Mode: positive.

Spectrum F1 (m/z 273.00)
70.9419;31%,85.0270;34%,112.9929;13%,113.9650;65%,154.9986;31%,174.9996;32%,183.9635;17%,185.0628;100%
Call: Reads as inorganic or metal-containing ion. A better scan would help confirm this. (p = 0.78). Observed at 2.6 min.

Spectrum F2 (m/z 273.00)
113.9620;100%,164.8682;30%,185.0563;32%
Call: Reads as inorganic or metal-containing ion. A better scan would help confirm this. (p = 0.78). Observed at 2.6 min.

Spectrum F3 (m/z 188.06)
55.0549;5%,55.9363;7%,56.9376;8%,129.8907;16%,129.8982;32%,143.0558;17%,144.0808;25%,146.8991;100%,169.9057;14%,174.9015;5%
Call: Reads as inorganic or metal-containing ion. (p = 0.80). Observed at 2.6 min.

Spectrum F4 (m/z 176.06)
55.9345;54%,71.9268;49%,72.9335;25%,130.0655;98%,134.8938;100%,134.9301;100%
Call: Reads as inorganic or metal-containing ion. A better scan would help confirm this. (p = 0.78). Observed at 2.6 min.

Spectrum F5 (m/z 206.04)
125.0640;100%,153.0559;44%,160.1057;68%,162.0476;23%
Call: Reads as inorganic or metal-containing ion. A better scan would help confirm this. (p = 0.78). Observed at 2.6 min.

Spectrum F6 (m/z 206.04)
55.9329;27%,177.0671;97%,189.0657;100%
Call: Reads as inorganic or metal-containing ion. A better scan would help confirm this. (p = 0.78). Observed at 2.6 min.

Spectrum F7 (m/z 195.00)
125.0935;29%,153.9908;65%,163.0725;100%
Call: Reads as inorganic or metal-containing ion. A better scan would help confirm this. (p = 0.78). Observed at 2.6 min.

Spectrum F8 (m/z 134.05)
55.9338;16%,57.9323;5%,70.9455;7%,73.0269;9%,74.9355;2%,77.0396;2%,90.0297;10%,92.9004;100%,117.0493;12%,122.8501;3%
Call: Reads as inorganic or metal-containing ion. (p = 0.80). Observed at 2.6 min.

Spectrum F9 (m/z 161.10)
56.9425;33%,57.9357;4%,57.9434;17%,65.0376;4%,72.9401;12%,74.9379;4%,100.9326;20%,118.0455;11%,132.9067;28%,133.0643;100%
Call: Reads as inorganic or metal-containing ion. A better scan would help confirm this. (p = 0.78). Observed at 2.6 min.

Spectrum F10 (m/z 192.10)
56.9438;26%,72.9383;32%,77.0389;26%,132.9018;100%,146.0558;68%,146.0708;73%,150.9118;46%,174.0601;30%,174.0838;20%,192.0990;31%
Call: Reads as inorganic or metal-containing ion. A better scan would help confirm this. (p = 0.78) The spectrum may be mixed. Observed at 2.6 min.

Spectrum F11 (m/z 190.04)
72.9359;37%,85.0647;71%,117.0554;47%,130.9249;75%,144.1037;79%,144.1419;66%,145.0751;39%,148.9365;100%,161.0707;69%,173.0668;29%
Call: Reads as inorganic or metal-containing ion. A better scan would help confirm this. (p = 0.78). Observed at 2.6 min.

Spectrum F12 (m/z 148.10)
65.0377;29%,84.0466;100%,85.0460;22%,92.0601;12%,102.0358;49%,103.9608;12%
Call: Reads as inorganic or metal-containing ion. A better scan would help confirm this. (p = 0.78). Observed at 2.6 min.

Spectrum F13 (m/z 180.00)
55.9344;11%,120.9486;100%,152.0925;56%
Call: Reads as inorganic or metal-containing ion. A better scan would help confirm this. (p = 0.78). Observed at 2.6 min.

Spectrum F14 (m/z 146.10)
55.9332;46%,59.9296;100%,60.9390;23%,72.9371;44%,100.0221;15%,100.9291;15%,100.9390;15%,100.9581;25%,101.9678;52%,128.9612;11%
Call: Reads as inorganic or metal-containing ion. (p = 0.80). Observed at 2.6 min.

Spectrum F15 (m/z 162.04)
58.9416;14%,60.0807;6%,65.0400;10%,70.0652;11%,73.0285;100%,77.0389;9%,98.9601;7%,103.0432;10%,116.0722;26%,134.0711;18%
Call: By mass alone: 73.0285 C3H5O2+. No confident formula. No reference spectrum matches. Observed at 2.6 min.

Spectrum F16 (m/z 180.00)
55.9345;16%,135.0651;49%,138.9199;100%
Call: Reads as inorganic or metal-containing ion. A better scan would help confirm this. (p = 0.78). Observed at 2.6 min.

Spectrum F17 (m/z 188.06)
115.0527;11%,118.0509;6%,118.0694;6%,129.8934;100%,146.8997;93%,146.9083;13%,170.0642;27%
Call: Reads as inorganic or metal-containing ion. A better scan would help confirm this. (p = 0.78) The spectrum may be mixed. Observed at 2.6 min.

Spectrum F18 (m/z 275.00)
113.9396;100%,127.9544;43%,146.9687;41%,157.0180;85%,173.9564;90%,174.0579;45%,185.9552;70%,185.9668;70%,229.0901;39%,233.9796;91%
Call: Reads as inorganic or metal-containing ion. A better scan would help confirm this. (p = 0.78). Observed at 2.6 min.

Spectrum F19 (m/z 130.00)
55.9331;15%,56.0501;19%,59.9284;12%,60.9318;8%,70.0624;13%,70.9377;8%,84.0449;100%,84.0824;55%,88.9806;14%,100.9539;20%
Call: Reads as inorganic or metal-containing ion. A better scan would help confirm this. (p = 0.78). Observed at 2.6 min.

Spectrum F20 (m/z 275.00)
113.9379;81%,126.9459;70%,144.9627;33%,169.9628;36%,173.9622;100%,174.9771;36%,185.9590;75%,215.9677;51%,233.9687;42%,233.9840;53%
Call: Reads as inorganic or metal-containing ion. A better scan would help confirm this. (p = 0.78). Observed at 2.6 min.

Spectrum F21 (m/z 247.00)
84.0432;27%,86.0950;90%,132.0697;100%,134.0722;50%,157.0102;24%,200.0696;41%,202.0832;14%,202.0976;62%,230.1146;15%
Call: Reads as inorganic or metal-containing ion. A better scan would help confirm this. (p = 0.78). Observed at 2.6 min.

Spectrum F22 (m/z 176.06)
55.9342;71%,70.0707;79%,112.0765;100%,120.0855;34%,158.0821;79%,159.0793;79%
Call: Reads as inorganic or metal-containing ion. A better scan would help confirm this. (p = 0.78). Observed at 2.6 min.

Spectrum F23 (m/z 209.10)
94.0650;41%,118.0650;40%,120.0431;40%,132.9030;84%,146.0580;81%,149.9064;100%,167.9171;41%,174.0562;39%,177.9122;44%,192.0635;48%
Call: Reads as inorganic or metal-containing ion. A better scan would help confirm this. (p = 0.78). Observed at 2.6 min.

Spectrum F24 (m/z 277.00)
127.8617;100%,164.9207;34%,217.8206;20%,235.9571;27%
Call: Reads as inorganic or metal-containing ion. A better scan would help confirm this. (p = 0.78). Observed at 2.6 min.

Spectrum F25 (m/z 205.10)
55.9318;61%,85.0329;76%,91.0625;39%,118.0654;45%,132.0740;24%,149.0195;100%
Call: Reads as inorganic or metal-containing ion. A better scan would help confirm this. (p = 0.78). Observed at 2.6 min.

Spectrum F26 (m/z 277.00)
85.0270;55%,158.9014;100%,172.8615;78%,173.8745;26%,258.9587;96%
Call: Reads as inorganic or metal-containing ion. A better scan would help confirm this. (p = 0.78). Observed at 2.6 min.

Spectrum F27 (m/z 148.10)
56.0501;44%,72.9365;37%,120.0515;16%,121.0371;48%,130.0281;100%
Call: Reads as inorganic or metal-containing ion. A better scan would help confirm this. (p = 0.78). Observed at 2.6 min.

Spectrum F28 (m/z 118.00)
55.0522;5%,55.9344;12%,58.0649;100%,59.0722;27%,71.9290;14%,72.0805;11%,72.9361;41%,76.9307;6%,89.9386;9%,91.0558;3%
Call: Reads as inorganic or metal-containing ion. (p = 0.80). Observed at 2.6 min.

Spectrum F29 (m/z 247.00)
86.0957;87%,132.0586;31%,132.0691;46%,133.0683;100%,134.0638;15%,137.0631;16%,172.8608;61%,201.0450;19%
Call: Reads as inorganic or metal-containing ion. A better scan would help confirm this. (p = 0.78). Observed at 2.6 min.

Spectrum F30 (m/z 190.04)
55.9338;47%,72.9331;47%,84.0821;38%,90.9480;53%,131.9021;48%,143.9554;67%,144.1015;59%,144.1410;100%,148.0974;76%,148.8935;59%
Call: Reads as inorganic or metal-containing ion. A better scan would help confirm this. (p = 0.78). Observed at 2.6 min.

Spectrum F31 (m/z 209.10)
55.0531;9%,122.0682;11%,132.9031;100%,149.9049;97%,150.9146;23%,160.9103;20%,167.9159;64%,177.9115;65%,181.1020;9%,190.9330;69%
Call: Reads as inorganic or metal-containing ion. (p = 0.80). Observed at 2.6 min.

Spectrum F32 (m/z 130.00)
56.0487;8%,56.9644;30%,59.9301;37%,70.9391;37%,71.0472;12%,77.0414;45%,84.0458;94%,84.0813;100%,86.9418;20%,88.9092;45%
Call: Reads as inorganic or metal-containing ion. A better scan would help confirm this. (p = 0.78). Observed at 2.6 min.

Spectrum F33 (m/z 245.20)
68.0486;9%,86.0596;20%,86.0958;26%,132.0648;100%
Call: Reads as inorganic or metal-containing ion. A better scan would help confirm this. (p = 0.78). Observed at 2.6 min.

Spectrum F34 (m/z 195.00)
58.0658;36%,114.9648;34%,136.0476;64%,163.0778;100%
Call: Reads as inorganic or metal-containing ion. A better scan would help confirm this. (p = 0.78) The spectrum may be mixed. Observed at 2.6 min.

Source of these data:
Organism: Mus musculus
Acquired on: ABI Sciex 5600 TripleTOF
Study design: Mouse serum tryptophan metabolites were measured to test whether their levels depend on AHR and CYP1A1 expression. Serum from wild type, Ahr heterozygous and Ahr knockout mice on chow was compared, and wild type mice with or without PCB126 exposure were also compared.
Genotype: wild type
Treatment: none (chow diet)
Material: serum
This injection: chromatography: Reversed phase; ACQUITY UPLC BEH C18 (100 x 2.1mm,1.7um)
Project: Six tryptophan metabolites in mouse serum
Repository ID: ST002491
